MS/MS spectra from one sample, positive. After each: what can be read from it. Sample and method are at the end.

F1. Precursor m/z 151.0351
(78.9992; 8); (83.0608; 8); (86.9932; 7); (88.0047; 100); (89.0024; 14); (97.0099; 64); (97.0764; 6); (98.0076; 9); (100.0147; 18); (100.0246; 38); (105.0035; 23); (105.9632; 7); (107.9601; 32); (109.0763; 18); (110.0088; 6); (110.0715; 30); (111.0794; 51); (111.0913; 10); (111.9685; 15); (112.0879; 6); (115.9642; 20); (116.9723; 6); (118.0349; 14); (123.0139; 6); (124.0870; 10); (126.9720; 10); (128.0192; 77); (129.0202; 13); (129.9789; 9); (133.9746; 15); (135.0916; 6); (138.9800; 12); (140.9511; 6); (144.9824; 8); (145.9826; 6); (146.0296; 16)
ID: Not annotated. It comes off at 11.1 min.

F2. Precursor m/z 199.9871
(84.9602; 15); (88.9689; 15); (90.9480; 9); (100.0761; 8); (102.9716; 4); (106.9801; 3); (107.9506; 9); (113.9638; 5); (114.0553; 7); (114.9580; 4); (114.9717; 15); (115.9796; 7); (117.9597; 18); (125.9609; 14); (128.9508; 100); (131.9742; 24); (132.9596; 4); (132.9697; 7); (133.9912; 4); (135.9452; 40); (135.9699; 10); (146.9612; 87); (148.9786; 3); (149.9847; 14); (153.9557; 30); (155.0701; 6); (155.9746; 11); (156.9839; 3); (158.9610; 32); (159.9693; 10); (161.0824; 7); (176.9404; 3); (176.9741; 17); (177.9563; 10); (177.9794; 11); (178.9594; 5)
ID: Likely inorganic or metal-containing ion. It comes off at 11.1 min.

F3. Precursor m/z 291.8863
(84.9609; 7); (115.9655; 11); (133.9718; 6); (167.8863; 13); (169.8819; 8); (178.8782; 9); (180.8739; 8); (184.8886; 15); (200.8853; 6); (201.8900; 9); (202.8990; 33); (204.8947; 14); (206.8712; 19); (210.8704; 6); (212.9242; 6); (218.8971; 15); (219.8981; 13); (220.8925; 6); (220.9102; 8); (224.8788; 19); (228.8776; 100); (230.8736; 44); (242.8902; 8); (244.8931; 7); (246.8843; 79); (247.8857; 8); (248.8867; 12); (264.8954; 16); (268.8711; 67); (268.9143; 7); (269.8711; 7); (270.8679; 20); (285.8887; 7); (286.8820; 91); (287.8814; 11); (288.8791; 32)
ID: Likely inorganic or metal-containing ion. It comes off at 11.1 min.

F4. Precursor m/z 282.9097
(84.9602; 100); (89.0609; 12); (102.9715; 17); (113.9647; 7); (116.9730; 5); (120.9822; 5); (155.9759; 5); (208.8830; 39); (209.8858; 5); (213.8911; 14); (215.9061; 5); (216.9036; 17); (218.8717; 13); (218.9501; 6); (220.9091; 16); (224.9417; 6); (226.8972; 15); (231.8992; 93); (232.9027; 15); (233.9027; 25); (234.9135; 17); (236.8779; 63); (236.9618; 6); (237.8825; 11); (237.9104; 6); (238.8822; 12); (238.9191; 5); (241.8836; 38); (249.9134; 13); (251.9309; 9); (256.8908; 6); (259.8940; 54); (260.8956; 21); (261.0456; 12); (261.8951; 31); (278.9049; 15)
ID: Likely inorganic or metal-containing ion. It comes off at 11.1 min.

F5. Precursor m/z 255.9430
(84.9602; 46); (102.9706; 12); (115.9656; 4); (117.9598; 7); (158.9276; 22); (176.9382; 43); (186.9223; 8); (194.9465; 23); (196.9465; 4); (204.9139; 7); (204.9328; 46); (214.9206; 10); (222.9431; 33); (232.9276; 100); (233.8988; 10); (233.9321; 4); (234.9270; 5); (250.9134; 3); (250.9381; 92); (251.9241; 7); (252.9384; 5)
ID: Likely inorganic or metal-containing ion. It comes off at 11.1 min.

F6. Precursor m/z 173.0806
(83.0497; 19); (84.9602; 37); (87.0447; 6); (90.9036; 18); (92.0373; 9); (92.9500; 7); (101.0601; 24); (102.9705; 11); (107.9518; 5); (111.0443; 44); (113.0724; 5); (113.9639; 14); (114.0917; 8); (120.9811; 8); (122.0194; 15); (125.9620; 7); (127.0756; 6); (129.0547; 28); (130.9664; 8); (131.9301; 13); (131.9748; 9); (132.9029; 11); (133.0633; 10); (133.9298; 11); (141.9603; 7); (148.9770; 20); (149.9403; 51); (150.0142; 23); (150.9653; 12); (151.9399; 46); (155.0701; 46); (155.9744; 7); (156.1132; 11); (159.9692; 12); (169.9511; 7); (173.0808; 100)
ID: Ion formula C8H13O4+; adduct and structure open. This scan alone may not settle the call. Much of the strong signal is not assigned to this ion. It comes off at 11.1 min.

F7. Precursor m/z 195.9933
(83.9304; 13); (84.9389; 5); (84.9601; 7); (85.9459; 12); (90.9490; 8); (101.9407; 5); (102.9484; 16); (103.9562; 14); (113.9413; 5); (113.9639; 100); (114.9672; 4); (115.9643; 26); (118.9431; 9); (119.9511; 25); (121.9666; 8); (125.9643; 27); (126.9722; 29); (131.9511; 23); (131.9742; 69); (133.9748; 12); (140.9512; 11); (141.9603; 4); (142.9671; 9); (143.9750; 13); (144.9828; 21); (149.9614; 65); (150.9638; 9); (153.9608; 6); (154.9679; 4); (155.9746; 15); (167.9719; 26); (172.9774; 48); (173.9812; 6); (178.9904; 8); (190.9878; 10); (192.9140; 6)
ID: Likely inorganic or metal-containing ion. It comes off at 11.1 min.

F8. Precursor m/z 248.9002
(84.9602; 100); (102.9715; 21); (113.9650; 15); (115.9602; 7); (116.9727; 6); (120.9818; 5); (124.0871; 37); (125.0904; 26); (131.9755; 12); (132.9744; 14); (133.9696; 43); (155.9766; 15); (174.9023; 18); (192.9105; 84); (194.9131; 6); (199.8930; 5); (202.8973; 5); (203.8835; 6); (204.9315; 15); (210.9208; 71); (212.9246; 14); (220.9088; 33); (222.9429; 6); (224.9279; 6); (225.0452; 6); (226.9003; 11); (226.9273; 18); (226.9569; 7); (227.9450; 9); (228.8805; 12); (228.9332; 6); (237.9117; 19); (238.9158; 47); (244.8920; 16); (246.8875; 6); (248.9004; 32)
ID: Likely inorganic or metal-containing ion. It comes off at 11.1 min.

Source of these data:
Instrument: Q Exactive
Preparation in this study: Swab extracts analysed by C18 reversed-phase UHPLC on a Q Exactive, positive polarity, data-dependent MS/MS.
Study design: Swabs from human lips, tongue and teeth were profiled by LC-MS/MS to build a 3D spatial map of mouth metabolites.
Method: C18 RP-UHPLC, Q Exactive, positive mode
Run type: standard
Project: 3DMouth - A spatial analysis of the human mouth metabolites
